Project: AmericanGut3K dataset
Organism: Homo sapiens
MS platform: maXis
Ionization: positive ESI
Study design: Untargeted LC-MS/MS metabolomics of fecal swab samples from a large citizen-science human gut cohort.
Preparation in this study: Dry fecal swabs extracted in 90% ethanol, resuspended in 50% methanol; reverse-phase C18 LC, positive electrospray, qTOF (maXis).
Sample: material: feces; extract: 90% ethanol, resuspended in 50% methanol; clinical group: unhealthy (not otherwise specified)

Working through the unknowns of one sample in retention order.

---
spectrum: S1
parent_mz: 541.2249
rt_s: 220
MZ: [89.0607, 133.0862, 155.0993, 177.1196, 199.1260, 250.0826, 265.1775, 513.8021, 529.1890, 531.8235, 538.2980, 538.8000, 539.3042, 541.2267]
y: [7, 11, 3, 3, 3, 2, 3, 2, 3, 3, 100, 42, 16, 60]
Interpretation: Composition C24H38NaO12+; not identified further. This ion alone may not settle the call. Some main peaks are unassigned, so the spectrum may be mixed.

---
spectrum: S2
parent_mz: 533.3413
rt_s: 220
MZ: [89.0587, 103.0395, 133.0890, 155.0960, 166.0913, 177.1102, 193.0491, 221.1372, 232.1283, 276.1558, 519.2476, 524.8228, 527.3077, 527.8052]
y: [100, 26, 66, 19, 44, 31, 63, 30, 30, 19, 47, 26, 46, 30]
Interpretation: Low-mass fragments fit 103.0395 C4H7O3+, 89.0587 C4H9O2+. Commonly read as 89.0587 (polyethylene glycol unit), though other structures fit.

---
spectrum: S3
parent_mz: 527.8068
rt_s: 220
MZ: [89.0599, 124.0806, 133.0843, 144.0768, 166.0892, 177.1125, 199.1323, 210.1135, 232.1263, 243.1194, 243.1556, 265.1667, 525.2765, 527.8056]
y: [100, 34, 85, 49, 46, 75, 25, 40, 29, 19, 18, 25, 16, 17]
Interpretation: Low-mass fragments fit 89.0599 C4H9O2+. Commonly read as 89.0599 (polyethylene glycol unit), though other structures fit.
